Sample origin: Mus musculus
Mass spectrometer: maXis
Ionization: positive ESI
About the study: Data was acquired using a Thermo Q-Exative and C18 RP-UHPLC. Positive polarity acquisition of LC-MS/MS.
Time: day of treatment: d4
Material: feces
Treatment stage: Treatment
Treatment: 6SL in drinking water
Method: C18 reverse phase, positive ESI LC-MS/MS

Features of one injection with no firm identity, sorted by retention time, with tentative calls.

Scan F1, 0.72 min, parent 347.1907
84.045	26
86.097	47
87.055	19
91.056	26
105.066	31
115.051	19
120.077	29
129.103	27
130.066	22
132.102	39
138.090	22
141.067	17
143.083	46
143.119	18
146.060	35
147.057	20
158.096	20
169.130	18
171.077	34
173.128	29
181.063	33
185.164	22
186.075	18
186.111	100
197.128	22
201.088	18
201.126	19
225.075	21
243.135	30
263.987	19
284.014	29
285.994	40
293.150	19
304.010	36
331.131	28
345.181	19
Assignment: Tentative composition C14H27N4O6+. This spectrum alone may not be enough to confirm it.
Annotated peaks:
m/z 243.135 C11H19N2O4+
m/z 225.075 C11H13O5+
m/z 201.088 C8H13N2O4+
m/z 197.128 C10H17N2O2+
m/z 186.111 C9H16NO3+
m/z 186.075 C8H12NO4+
m/z 185.164 C10H21N2O+
m/z 173.128 C8H17N2O2+
m/z 171.077 C7H11N2O3+
m/z 158.096 C11H12N+
m/z 146.060 C9H8NO+
m/z 143.119 C7H15N2O+
m/z 141.067 C6H9N2O2+
m/z 132.102 C6H14NO2+
m/z 130.066 C9H8N+
m/z 129.103 C6H13N2O+
m/z 120.077 C3H10N3O2+
m/z 115.051 C4H7N2O2+
m/z 105.066 C3H9N2O2+
m/z 87.055 C3H7N2O+
m/z 86.097 C5H12N+
m/z 84.045 C4H6NO+

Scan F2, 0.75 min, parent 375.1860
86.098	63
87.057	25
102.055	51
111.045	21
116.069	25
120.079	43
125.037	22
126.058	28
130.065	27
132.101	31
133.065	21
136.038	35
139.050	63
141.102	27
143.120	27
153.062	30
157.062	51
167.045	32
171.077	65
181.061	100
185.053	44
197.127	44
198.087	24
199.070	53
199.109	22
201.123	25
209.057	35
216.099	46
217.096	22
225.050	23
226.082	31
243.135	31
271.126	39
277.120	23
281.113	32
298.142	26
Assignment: Tentative composition C15H27N4O7+. A better scan would help confirm this.
Annotated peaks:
m/z 281.113 C13H17N2O5+
m/z 277.120 C14H17N2O4+
m/z 271.126 C7H19N4O7+
m/z 243.135 C11H19N2O4+
m/z 226.082 C9H12N3O4+
m/z 217.096 C12H13N2O2+
m/z 216.099 C8H14N3O4+
m/z 201.123 C9H17N2O3+
m/z 199.109 C9H15N2O3+
m/z 199.070 C8H11N2O4+
m/z 198.087 C8H12N3O3+
m/z 197.127 C10H17N2O2+
m/z 181.061 C8H9N2O3+
m/z 171.077 C7H11N2O3+
m/z 167.045 C7H7N2O3+
m/z 157.062 C6H9N2O3+
m/z 141.102 C7H13N2O+
m/z 139.050 C6H7N2O2+
m/z 136.038 C7H6NO2+
m/z 133.065 C9H9O+
m/z 130.065 C9H8N+
m/z 111.045 C6H7O2+
m/z 102.055 C4H8NO2+
m/z 87.057 C3H7N2O+
m/z 86.098 C5H12N+

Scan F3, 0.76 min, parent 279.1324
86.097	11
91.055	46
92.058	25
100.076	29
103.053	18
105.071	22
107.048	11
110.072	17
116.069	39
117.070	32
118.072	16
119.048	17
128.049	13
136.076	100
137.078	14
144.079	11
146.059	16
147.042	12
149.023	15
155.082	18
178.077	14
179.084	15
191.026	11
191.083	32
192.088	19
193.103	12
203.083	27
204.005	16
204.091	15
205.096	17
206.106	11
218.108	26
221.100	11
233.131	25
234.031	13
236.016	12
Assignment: [M+H]+ of C14H18N2O4; a weak lead is tyrosyl-proline, NC(Cc1ccc(O)cc1)C(=O)N1CCCC1C(=O)O or something close to it. A better scan would help confirm this.
Chance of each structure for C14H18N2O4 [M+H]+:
tyrosyl-proline, NC(Cc1ccc(O)cc1)C(=O)N1CCCC1C(=O)O: 0.69
not listed: 0.31
Annotated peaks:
m/z 205.096 C11H13N2O2+
m/z 191.083 C10H11N2O2+
m/z 155.082 C7H11N2O2+
m/z 149.023 C8H5O3+
m/z 146.059 C9H8NO+
m/z 136.076 C8H10NO+
m/z 128.049 C9H6N+
m/z 119.048 C8H7O+
m/z 117.070 C9H9+
m/z 116.069 C5H10NO2+
m/z 107.048 C7H7O+
m/z 105.071 C8H9+
m/z 103.053 C8H7+
m/z 100.076 C5H10NO+
m/z 91.055 C7H7+
m/z 86.097 C5H12N+

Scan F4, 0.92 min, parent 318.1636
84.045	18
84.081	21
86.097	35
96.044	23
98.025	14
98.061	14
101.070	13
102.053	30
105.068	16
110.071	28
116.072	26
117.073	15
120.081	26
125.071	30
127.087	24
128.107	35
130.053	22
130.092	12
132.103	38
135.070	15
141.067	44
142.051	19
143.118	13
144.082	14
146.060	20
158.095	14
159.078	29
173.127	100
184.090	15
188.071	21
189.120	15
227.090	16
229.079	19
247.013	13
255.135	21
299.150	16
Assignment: Mass differences fit C5H7NO3 to 189.120. By mass alone: 144.082 C10H10N+, 120.081 C8H10N+, 116.072 C5H10NO2+, 98.061 C5H8NO+, 86.097 C5H12N+, 84.081 C5H10N+, 84.045 C4H6NO+. Possible markers: 120.081 (phenylalanine immonium), 86.097 (leucine or isoleucine immonium), 84.081 (lysine or pipecolate immonium). No confident formula. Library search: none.

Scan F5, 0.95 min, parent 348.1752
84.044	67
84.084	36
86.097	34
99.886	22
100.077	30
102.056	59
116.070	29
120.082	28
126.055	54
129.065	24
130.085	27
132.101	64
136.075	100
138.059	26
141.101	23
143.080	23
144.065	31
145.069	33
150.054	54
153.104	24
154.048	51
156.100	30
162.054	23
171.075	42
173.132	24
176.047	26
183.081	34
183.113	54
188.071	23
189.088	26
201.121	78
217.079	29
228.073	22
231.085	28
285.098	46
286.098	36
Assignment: Tentative composition C14H26N3O7+. This spectrum alone may not be enough to confirm it.
Chance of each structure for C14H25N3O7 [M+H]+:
Thr-Glu-Val, CC(C)C(NC(=O)C(CCC(=O)O)NC(=O)C(N)C(C)O)C(=O)O: 0.21
not listed: 0.79
Annotated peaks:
m/z 189.088 C7H13N2O4+
m/z 188.071 C11H10NO2+
m/z 183.113 C9H15N2O2+
m/z 183.081 C13H11O+
m/z 173.132 C13H17+
m/z 171.075 C7H11N2O3+
m/z 162.054 C9H8NO2+
m/z 150.054 C8H8NO2+
m/z 144.065 C6H10NO3+
m/z 143.080 C6H11N2O2+
m/z 136.075 C8H10NO+
m/z 132.101 C6H14NO2+
m/z 129.065 C5H9N2O2+
m/z 126.055 C6H8NO2+
m/z 120.082 C8H10N+
m/z 116.070 C5H10NO2+
m/z 102.056 C4H8NO2+
m/z 100.077 C5H10NO+
m/z 86.097 C5H12N+
m/z 84.044 C4H6NO+

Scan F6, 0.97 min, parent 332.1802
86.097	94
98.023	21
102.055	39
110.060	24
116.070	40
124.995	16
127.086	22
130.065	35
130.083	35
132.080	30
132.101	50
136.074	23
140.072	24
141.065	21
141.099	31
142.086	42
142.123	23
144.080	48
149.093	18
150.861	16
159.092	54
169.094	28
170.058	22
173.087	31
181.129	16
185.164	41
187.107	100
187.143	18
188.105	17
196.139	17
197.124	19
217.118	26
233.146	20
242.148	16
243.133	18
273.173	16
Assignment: C14H26N3O6+; most likely C14H25N3O6 as [M+H]+. No structure assigned. A better scan would help confirm this.
Annotated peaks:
m/z 243.133 C11H19N2O4+
m/z 242.148 C11H20N3O3+
m/z 217.118 C9H17N2O4+
m/z 187.143 C9H19N2O2+
m/z 187.107 C8H15N2O3+
m/z 185.164 C10H21N2O+
m/z 159.092 C10H11N2+
m/z 149.093 C5H13N2O3+
m/z 144.080 C10H10N+
m/z 142.123 C8H16NO+
m/z 142.086 C7H12NO2+
m/z 141.065 C6H9N2O2+
m/z 140.072 C7H10NO2+
m/z 132.101 C6H14NO2+
m/z 132.080 C9H10N+
m/z 130.065 C9H8N+
m/z 127.086 C6H11N2O+
m/z 116.070 C5H10NO2+
m/z 110.060 C6H8NO+
m/z 102.055 C4H8NO2+
m/z 98.023 C4H4NO2+
m/z 86.097 C5H12N+

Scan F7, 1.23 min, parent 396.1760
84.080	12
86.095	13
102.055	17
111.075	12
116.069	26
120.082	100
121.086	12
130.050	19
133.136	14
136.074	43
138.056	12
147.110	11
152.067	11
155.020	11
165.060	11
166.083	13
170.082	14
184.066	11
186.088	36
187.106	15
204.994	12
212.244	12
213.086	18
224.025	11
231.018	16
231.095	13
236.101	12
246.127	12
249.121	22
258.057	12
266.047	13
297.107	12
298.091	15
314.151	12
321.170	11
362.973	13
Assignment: By mass alone: 138.056 C7H8NO2+, 130.050 C5H8NO3+, 120.082 C8H10N+, 102.055 C4H8NO2+, 86.095 C5H12N+, 84.080 C5H10N+. Possible markers: 120.082 (phenylalanine immonium). No confident formula. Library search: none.

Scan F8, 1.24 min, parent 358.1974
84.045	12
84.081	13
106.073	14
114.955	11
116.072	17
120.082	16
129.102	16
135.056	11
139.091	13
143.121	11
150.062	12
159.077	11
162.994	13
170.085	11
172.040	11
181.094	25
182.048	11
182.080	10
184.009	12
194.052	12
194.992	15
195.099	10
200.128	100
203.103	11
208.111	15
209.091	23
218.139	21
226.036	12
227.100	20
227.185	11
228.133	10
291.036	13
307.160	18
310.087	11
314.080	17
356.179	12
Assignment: By mass alone: 84.081 C5H10N+, 84.045 C4H6NO+. No confident formula. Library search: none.
